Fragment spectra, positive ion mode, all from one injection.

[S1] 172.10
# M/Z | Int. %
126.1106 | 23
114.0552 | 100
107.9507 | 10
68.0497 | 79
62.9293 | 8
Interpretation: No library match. No confident formula. Observed at 9.2 min.

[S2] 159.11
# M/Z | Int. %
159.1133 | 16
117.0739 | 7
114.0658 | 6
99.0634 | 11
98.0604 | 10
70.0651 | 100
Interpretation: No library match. No confident formula. Small ions: 114.0658 C4H8N3O+. Observed at 9.2 min.

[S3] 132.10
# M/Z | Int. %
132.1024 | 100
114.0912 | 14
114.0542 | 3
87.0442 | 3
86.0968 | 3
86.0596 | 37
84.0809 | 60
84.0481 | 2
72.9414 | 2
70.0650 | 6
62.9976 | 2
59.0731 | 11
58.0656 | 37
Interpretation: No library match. No confident formula. Small ions: 114.0912 C6H12NO+, 86.0596 C4H8NO+, 70.0650 C4H8N+, 58.0656 C3H8N+. Observed at 9.2 min.

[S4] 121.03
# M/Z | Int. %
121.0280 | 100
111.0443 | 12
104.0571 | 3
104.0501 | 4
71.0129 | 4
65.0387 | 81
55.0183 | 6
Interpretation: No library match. No confident formula. Small ions: 65.0387 C5H5+, 55.0183 C3H3O+. Observed at 9.2 min.

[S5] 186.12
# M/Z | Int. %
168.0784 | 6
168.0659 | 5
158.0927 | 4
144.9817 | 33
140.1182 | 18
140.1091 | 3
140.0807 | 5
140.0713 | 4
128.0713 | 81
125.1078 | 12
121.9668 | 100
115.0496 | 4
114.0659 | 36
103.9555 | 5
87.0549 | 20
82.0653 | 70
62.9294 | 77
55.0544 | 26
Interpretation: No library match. No confident formula. Small ions: 125.1078 C7H13N2+. Observed at 9.2 min.

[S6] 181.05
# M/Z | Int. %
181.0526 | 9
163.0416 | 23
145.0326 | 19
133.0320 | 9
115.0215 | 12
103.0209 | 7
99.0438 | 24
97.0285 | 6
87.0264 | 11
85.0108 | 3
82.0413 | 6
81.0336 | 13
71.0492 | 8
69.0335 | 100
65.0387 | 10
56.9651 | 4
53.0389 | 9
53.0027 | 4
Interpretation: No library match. No confident formula. Small ions: 99.0438 C5H7O2+, 81.0336 C5H5O+, 69.0335 C4H5O+, 65.0387 C5H5+, 53.0389 C4H5+. Observed at 9.2 min.

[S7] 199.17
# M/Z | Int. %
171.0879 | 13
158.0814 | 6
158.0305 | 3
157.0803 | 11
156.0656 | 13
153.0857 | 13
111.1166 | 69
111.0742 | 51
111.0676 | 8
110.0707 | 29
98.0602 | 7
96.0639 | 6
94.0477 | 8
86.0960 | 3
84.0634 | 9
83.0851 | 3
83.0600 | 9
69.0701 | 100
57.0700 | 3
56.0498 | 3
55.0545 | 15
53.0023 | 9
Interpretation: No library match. No confident formula. Small ions: 111.1166 C8H15+, 69.0701 C5H9+, 55.0545 C4H7+. Observed at 9.2 min.

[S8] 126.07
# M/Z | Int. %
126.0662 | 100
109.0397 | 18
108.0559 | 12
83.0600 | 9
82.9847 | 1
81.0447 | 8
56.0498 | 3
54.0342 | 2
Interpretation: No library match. No confident formula. Observed at 9.2 min.

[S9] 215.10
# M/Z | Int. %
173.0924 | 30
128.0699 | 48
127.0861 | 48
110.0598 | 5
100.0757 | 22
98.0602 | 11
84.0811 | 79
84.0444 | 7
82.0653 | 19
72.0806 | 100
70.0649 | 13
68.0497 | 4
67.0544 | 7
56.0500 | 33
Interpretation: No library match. No confident formula. Small ions: 173.0924 C7H13N2O3+, 100.0757 C5H10NO+, 84.0811 C5H10N+, 72.0806 C4H10N+, 56.0500 C3H6N+. Often a marker: 84.0811 (lysine or pipecolate immonium); isomers are possible. Observed at 9.2 min.

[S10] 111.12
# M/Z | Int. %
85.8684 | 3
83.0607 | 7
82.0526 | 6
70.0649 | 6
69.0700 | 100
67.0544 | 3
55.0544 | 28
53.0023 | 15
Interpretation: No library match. No confident formula. Observed at 9.2 min.

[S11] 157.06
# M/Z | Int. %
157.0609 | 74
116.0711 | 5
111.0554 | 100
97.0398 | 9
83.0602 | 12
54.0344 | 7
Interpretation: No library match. No confident formula. Small ions: 111.0554 C5H7N2O+, 97.0398 C4H5N2O+, 83.0602 C4H7N2+. Observed at 9.2 min.

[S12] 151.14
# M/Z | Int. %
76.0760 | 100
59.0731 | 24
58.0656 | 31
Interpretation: The ion at 76.0760 would be the monomer if this is a proton-bound dimer. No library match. No confident formula. Observed at 9.2 min.

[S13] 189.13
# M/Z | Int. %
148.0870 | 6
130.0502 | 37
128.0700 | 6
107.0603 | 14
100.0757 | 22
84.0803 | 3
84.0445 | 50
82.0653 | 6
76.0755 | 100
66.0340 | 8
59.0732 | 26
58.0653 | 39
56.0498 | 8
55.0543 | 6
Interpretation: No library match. No confident formula. Small ions: 76.0755 C3H10NO+, 55.0543 C4H7+. Observed at 9.3 min.

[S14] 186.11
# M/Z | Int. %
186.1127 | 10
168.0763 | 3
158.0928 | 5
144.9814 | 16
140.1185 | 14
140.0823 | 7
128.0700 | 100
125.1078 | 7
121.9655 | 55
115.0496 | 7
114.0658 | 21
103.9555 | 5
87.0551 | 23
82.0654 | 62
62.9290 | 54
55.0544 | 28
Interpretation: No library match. No confident formula. Small ions: 158.0928 C6H12N3O2+, 140.1185 C7H14N3+, 114.0658 C4H8N3O+. Observed at 9.3 min.

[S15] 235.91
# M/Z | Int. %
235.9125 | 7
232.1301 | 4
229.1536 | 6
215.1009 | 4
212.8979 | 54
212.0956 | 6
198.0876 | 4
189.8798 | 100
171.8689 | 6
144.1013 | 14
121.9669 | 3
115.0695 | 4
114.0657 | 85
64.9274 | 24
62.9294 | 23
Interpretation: Likely inorganic or metal-containing ion. Observed at 9.3 min.

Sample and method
Organism: Homo sapiens
Acquired on: Q Exactive
Method: pHILIC, Q Exactive, positive mode MS/MS
Smoking: NonSmoker
Clinical group: resistant hypertension patients
Extract: chloroform/methanol/water (1:3:1)
Material: urine
Study: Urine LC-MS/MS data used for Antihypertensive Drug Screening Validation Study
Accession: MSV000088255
